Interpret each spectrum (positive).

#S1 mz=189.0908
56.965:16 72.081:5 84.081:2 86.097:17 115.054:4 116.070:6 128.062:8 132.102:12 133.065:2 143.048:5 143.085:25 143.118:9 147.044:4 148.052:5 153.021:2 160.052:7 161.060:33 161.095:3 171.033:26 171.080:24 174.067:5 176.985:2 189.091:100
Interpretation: Precursor loses H2O to 171.080, C2H4 to 161.060, CH2O2 to 143.085, C2H6O to 143.048. Small ions: 143.085 C11H11+, 115.054 C9H7+, 86.097 C5H12N+, 84.081 C5H10N+, 72.081 C4H10N+. Eluted at 0.7 min.

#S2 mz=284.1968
67.055:6[C5H7+] 70.065:9[C4H8N+] 81.045:11[C4H5N2+] 84.081:15[C5H10N+] 86.097:9[C5H12N+] 95.060:8[C5H7N2+] 107.060:14[C6H7N2+] 110.071:7[C5H8N3+] 111.057:7 124.087:24[C6H10N3+] 125.071:19[C6H9N2O+] 136.062:8 140.034:9[C6H6NO3+] 142.098:21[C6H12N3O+] 154.050:11[C7H8NO3+] 160.177:5 203.082:7 248.177:11 249.087:33 266.187:100[C14H24N3O2+ (H2O lost)] 284.197:71[C14H26N3O3+ (precursor)]
Interpretation: Likely formula C14H25N3O3 ([M+H]+, ion C14H26N3O3+). Estimated probability 0.83. Eluted at 0.7 min.
Candidates for C14H25N3O3 [M+H]+, with the chance of each: O=C(CCCCCCCO)NC(CO)Cc1cnc[nH]1 (in silico): 6%; CCC(O)CCCCC(=O)NC(CO)Cc1cnc[nH]1 (in silico): 5%; other: 89%

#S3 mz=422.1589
146.091:2 163.115:2 182.056:30[C7H8N3O3+] 192.077:3 210.087:100[C9H12N3O3+] 347.958:3 422.159:90[C19H25ClN5O4+ (precursor)]
Interpretation: Likely formula C19H24ClN5O4 ([M+H]+, ion C19H25ClN5O4+). Estimated probability 0.85. Eluted at 1.0 min.
Candidates for C19H24ClN5O4 [M+H]+, with the chance of each: O=c1n(CCCN2CCN(c3ccc(O)c(Cl)c3)CC2)nc2n1C=CC(O)C2O: 50%; other: 50%

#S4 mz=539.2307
69.061:2 85.925:2 140.068:4 165.197:2 197.816:2 243.081:2[C18H11O+] 261.095:3[C9H18NaO7+] 301.126:3[C12H22NaO7+] 319.136:8[C12H24NaO8+] 361.146:10[C14H26NaO9+] 421.167:20[C16H30NaO11+] 539.231:100[C21H40NaO14+ (precursor)]
Interpretation: Tentative composition C21H40NaO14+. Estimated probability 0.50. Eluted at 0.9 min.

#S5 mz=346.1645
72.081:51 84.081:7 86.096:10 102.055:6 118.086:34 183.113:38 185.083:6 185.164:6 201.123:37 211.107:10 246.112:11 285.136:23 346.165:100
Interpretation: Small ions: 118.086 C5H12NO2+, 102.055 C4H8NO2+, 86.096 C5H12N+, 84.081 C5H10N+, 72.081 C4H10N+. Eluted at 0.8 min.

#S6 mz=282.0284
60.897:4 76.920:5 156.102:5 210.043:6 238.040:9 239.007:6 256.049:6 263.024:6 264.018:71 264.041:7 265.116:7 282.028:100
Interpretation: Reads as metal adduct ion. Estimated probability 0.64. Eluted at 1.5 min.

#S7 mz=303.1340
70.066:10[C4H8N+] 72.081:15[C4H10N+] 84.081:8[C5H10N+] 86.096:9[C5H12N+] 98.096:7[C6H12N+] 129.102:6[C6H13N2O+] 131.891:7 143.118:16 144.102:16[C7H14NO2+] 195.092:23[C13H11N2+] 285.123:100[C16H17N2O3+ (H2O lost)] 285.153:7 303.135:49[C16H19N2O4+ (precursor)]
Interpretation: Tentatively Aspergillspin B, OCC(O)C(O)CC(O)c1nccc2c1[nH]c1ccccc12 (C16H18N2O4, [M+H]+). Estimated probability 0.52. Eluted at 2.0 min.
Candidates for C16H18N2O4 [M+H]+, with the chance of each: Aspergillspin B, OCC(O)C(O)CC(O)c1nccc2c1[nH]c1ccccc12: 52%; other: 48%

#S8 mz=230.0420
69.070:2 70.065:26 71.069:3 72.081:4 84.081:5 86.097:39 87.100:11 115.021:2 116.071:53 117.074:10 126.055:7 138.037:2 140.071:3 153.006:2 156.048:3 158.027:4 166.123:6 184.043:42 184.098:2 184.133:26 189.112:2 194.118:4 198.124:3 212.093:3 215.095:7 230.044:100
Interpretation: Composition C10H9NNaO4+; not identified further. This ion alone may not settle the call. Eluted at 0.7 min.

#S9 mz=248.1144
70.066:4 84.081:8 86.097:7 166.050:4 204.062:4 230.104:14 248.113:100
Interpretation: Tentative composition C10H19N2O3S+. The selected precursor is its M+1 isotope peak. Eluted at 0.7 min.

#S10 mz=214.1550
60.056:3 69.070:17[C5H9+] 72.081:8[C4H10N+] 84.960:3 86.060:9[C4H8NO+] 87.044:17[C4H7O2+] 104.070:11[C4H10NO2+] 128.081:4[C5H10N3O+ (C5H10O lost)] 129.066:5[C5H9N2O2+ (C5H11N lost)] 146.092:100[C5H12N3O2+ (C5H8 lost)] 154.065:11 168.081:30 172.076:3 204.933:2 214.155:88[C10H20N3O2+ (precursor)]
Interpretation: Likely formula C10H19N3O2 ([M+H]+, ion C10H20N3O2+). Estimated probability 0.73. Eluted at 1.9 min.
Candidates for C10H19N3O2 [M+H]+, with the chance of each: N-(3-carboxypropyl)-N-(3-methyl-2-butenyl) guanidine, CC(C)=CCN(CCCC(=O)O)C(=N)N: 20%; CC(C)=CCNC(N)=NCCCC(=O)O: 10%; CC(C)=CCOC(=O)CCCN=C(N)N (in silico): 6%; other: 64%

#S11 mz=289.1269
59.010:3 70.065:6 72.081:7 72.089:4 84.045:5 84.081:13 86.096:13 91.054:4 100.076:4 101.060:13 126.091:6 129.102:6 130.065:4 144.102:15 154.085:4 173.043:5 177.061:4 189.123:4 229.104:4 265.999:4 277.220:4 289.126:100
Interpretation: Small ions: 144.102 C7H14NO2+, 130.065 C9H8N+, 129.102 C6H13N2O+, 126.091 C7H12NO+, 101.060 C5H9O2+, 100.076 C5H10NO+, 91.054 C7H7+, 86.096 C5H12N+, 84.081 C5H10N+, 84.045 C4H6NO+, 72.081 C4H10N+, 70.065 C4H8N+. Eluted at 0.6 min.

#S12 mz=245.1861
69.070:2 84.081:10[C5H10N+] 86.097:100[C5H12N+] 129.102:12[C6H13N2O+] 130.086:5[C6H12NO2+] 132.102:4 147.113:5[C6H15N2O2+ (C6H10O lost)] 245.186:11[C12H25N2O3+ (precursor)]
Interpretation: [M+H]+ of C12H24N2O3; a weak lead is Leucylleucine, CC(C)CC(N)C(=O)NC(CC(C)C)C(=O)O or something close to it. Estimated probability 0.69. Eluted at 1.4 min.
Candidates for C12H24N2O3 [M+H]+, with the chance of each: Leucylleucine, CC(C)CC(N)C(=O)NC(CC(C)C)C(=O)O: 12%; Isoleucylisoleucine, CCC(C)C(N)C(=O)NC(C(=O)O)C(C)CC: 6%; H-Leu-Ile-OH, CCC(C)C(NC(=O)C(N)CC(C)C)C(=O)O: 6%; H-Ile-Leu-OH, CCC(C)C(N)C(=O)NC(CC(C)C)C(=O)O: 3%; other: 73%

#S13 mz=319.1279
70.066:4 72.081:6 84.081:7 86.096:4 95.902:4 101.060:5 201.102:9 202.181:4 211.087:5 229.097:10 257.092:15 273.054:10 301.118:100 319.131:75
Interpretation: Precursor loses H2O to 301.118. Tentative formulas, best first: C16H19N2O5+ 0.80. If right, neutral C16H18N2O5, [M+H]+. Assuming C16H19N2O5+: peaks explained: 301.118 C16H17N2O4+, 257.092 C14H13N2O3+, 229.097 C13H13N2O2+, 211.087 C13H11N2O+, 201.102 C12H13N2O+, 101.060 C5H9O2+, 86.096 C5H12N+, 84.081 C5H10N+, 72.081 C4H10N+, 70.066 C4H8N+. Eluted at 1.1 min.

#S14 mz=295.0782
55.055:7[C4H7+] 70.065:6[C4H8N+] 81.034:36[C5H5O+] 84.045:5[C4H6NO+] 84.081:18[C5H10N+] 86.097:7[C5H12N+] 96.045:6[C5H6NO+] 101.060:22[C5H9O2+] 110.071:6 120.081:20[C8H10N+] 130.086:8[C6H12NO2+] 177.102:14[C10H13N2O+] 195.112:14[C10H15N2O2+ (H4O2S2 lost)] 198.974:5 249.070:8 295.079:100[C10H19N2O4S2+ (precursor)]
Interpretation: Tentative composition C10H19N2O4S2+. The call may need more than this one scan. Estimated probability 0.59. Eluted at 0.8 min.
Candidates for C10H18N2O4S2 [M+H]+, with the chance of each: CCC(C)C1=NC(C(=O)NCCS(=O)(=O)O)CS1: 26%; other: 74%

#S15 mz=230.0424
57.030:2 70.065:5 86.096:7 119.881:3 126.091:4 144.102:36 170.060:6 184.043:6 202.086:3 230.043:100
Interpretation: Small ions: 70.065 C4H8N+. Eluted at 1.5 min.

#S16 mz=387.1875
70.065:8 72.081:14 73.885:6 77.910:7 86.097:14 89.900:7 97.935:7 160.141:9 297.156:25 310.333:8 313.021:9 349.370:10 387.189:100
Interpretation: Small ions: 86.097 C5H12N+, 72.081 C4H10N+, 70.065 C4H8N+. Tentative formulas, best first: C16H27N4O7+ 0.09. Eluted at 1.9 min.

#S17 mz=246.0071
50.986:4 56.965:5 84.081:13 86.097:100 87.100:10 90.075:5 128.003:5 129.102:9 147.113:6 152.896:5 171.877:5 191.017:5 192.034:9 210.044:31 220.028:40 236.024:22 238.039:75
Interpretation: Unassigned. Eluted at 1.7 min.

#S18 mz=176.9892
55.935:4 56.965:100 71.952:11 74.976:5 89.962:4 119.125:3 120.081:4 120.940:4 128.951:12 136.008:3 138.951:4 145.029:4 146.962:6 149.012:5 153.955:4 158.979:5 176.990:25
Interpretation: Reads as inorganic or metal-containing ion. Estimated probability 0.80. Eluted at 1.0 min.

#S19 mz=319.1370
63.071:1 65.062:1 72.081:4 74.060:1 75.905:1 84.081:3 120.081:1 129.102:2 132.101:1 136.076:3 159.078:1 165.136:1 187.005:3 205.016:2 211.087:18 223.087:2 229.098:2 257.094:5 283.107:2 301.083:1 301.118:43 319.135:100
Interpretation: Small ions: 136.076 C8H10NO+, 84.081 C5H10N+, 72.081 C4H10N+. Eluted at 0.7 min.

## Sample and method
Species: Homo sapiens
Acquired on: Q Exactive
Run details: treatment: Rox diet; clinical group: rheumatoid arthritis; time: 14 days before diet; material: feces
Data set: Pilot Data - Human Rheumatoid arthritis
Tags: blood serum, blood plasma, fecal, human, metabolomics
